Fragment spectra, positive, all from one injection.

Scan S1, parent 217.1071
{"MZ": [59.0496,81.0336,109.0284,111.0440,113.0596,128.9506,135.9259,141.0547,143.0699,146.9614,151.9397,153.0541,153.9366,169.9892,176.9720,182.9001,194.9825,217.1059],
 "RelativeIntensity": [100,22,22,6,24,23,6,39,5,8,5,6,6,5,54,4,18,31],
 "ion": ["C3H7O+","C5H5O+","C6H5O2+","C6H7O2+","C6H9O2+","","","C7H9O3+ (C3H8O2 lost)","C7H11O3+ (C3H6O2 lost)","","","C8H9O3+ (C2H8O2 lost)","","","","","","precursor"]}
Call: Tentative composition C10H17O5+. Confidence 0.64. tR 321 s.
Possible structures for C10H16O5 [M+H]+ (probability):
  25% COC1OC2(CC2O)C2OC(C)(C)OC12
  6% COC1C(C2CO2)OC2OC(C)(C)OC21
  69% something else

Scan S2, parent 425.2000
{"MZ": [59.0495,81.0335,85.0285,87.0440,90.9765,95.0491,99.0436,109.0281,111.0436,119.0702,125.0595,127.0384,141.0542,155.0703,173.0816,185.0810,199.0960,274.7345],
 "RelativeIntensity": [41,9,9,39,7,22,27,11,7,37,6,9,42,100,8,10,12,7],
 "ion": ["C3H7O+","C5H5O+","C4H5O2+","C4H7O2+","","C6H7O+","C5H7O2+","C6H5O2+","C6H7O2+","C5H11O3+","C7H9O2+","C6H7O3+","C7H9O3+","C8H11O3+","C8H13O4+","C9H13O4+","C10H15O4+",""]}
Call: Tentative composition C18H33O11+. Confidence 0.71. tR 322 s.

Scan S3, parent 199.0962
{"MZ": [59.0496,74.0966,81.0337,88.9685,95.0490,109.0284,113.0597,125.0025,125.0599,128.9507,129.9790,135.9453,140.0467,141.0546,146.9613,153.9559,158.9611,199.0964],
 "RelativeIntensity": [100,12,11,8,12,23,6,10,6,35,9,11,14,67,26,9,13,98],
 "ion": ["C3H7O+","","C5H5O+","","C6H7O+","C6H5O2+ (C4H10O2 lost)","C6H9O2+ (C4H6O2 lost)","","C7H9O2+ (C3H6O2 lost)","","","","C7H8O3+•","C7H9O3+ (C3H6O lost)","","","","precursor"]}
Call: Ion C10H15O4+, likely [M+H]+ of C10H14O4; structure open. This scan alone may not settle the call. Confidence 0.74. tR 317 s.

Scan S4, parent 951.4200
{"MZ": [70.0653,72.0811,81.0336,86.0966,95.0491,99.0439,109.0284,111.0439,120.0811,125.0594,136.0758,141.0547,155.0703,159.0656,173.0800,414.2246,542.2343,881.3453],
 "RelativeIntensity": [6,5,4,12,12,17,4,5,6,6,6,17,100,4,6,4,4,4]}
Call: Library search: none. No confident formula. Fragments with one fitting formula: 155.0703 C8H11O3+, 141.0547 C7H9O3+, 136.0758 C8H10NO+, 125.0594 C7H9O2+, 120.0811 C8H10N+, 99.0439 C5H7O2+, 95.0491 C6H7O+, 86.0966 C5H12N+, 70.0653 C4H8N+. tR 315 s.

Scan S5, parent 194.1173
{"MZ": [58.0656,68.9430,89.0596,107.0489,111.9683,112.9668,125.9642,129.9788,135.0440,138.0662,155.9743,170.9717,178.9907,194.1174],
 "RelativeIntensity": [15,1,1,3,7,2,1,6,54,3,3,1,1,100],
 "ion": ["C3H8N+","","","C7H7O+ (C4H9NO lost)","","","","","C8H7O2+ (C3H9N lost)","","","","","precursor"]}
Call: Composition C11H16NO2+; not identified further. This scan alone may not settle the call. Confidence 0.95. tR 322 s.

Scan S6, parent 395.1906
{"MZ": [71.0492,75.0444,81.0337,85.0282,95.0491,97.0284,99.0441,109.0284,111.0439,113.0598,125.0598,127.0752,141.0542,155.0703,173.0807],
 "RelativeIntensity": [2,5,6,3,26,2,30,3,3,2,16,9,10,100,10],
 "ion": ["","C3H7O2+","C5H5O+","","C6H7O+","","C5H7O2+","","","","C7H9O2+","C7H11O2+","C7H9O3+","C8H11O3+","C8H13O4+"]}
Call: Ion C17H31O10+, likely [M+H]+ of C17H30O10; structure open. Confidence 0.80. tR 313 s.
Possible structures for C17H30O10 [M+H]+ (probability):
  10% COCC1OC(OC2C3COC(O3)C(OC)C2OC)C(OC)C(OC)C1O (in silico)
  3% COCC1OC(OC2C3COC(O3)C(O)C2OC)C(OC)C(OC)C1OC (in silico)
  3% COCC1OC(OC2C=C(OC)C(O)OC2CO)C(OC)C(OC)C1OC
  3% COCC1OC(OC2C3COC(O3)C(OC)C2OC)C(O)C(OC)C1OC (in silico)
  81% something else

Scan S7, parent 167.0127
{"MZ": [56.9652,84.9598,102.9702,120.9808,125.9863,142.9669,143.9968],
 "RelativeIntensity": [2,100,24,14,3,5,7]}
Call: Likely inorganic or metal-containing ion. Confidence 0.80. tR 314 s.

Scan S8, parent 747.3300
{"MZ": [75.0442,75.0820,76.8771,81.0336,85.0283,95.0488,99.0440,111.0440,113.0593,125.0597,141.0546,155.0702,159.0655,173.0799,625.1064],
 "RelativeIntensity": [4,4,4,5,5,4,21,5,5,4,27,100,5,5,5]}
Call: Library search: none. Formula candidates: C49H47O7+ (score 0.15, explains 82%). Fragments with one fitting formula: 159.0655 C7H11O4+, 155.0702 C8H11O3+, 141.0546 C7H9O3+, 113.0593 C6H9O2+, 99.0440 C5H7O2+, 85.0283 C4H5O2+, 81.0336 C5H5O+. tR 325 s.

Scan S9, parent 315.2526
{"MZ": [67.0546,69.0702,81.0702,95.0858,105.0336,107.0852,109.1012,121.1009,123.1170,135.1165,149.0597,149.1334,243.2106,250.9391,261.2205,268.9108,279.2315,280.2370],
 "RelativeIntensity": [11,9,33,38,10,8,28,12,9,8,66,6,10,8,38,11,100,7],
 "ion": ["C5H7+","C5H9+","C6H9+","C7H11+","C7H5O+","C8H11+","C8H13+","C9H13+","C9H15+","C10H15+","","C11H17+","C18H27+ (H8O4 lost)","","C18H29O+ (3 H2O lost)","","C18H31O2+ (2 H2O lost)",""]}
Call: Tentatively the lipid FA 18:1;O2 (C18H34O4, [M+H]+). Confidence 0.68. tR 315 s.

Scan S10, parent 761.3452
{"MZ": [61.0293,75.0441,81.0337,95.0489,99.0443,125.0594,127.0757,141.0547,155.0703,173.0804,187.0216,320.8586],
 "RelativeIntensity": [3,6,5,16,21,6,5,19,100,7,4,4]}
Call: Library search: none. No confident formula. Fragments with one fitting formula: 155.0703 C8H11O3+, 141.0547 C7H9O3+, 127.0757 C7H11O2+, 125.0594 C7H9O2+, 99.0443 C5H7O2+, 95.0489 C6H7O+, 75.0441 C3H7O2+. tR 327 s.

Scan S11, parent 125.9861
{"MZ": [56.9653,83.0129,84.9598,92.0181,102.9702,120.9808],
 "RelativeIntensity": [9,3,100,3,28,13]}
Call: Likely calcium adduct ion: CaC3H4NO2+. Confidence 0.65. tR 326 s.

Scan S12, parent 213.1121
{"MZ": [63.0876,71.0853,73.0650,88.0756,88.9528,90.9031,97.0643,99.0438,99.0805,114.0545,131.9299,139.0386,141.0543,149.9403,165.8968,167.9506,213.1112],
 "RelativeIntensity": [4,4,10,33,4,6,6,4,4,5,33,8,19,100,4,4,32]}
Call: Composition C11H17O4+; not identified further. This scan alone may not settle the call. Much of the strong signal is not assigned to this ion. tR 317 s.

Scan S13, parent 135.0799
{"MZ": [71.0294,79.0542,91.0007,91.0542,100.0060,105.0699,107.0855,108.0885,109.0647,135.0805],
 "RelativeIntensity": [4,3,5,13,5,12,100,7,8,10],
 "ion": ["","","","C7H7+ (C2H4O lost)","","C8H9+ (CH2O lost)","C8H11+ (CO lost)","","C7H9O+ (C2H2 lost)","precursor"]}
Call: Ion C9H11O+, likely [M+H]+ of C9H10O; structure open. Class: Benzene and substituted derivatives. Confidence 0.88. tR 329 s.
Possible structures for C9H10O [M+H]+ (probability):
  15% 3,4-Dimethylbenzaldehyde, Cc1ccc(C=O)cc1C
  7% 2,4-Dimethylbenzaldehyde, Cc1ccc(C=O)c(C)c1
  4% 3,5-Dimethylbenzaldehyde, Cc1cc(C)cc(C=O)c1
  74% something else

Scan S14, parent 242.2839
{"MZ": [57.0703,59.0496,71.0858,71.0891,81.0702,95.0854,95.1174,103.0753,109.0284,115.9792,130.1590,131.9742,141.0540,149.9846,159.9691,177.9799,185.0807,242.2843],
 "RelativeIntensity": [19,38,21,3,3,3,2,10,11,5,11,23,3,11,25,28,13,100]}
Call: Composition C16H36N+; not identified further. tR 315 s.

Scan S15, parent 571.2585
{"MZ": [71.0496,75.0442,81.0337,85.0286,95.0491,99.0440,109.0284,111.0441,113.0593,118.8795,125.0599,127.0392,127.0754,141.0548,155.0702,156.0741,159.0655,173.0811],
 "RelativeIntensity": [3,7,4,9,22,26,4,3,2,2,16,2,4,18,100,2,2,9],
 "ion": ["","C3H7O2+","C5H5O+","C4H5O2+","C6H7O+","C5H7O2+","C6H5O2+","","","","C7H9O2+","","C7H11O2+","C7H9O3+","C8H11O3+","","","C8H13O4+"]}
Call: Tentative composition C24H43O15+. Confidence 0.82. tR 316 s.

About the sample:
Organism: Homo sapiens
MS platform: Q Exactive
Preparation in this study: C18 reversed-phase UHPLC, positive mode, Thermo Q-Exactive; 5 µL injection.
This injection: time: waking; method: C18 reversed-phase, positive mode, Q Exactive
Study: SEED - - part 1 Jan 2018
MassIVE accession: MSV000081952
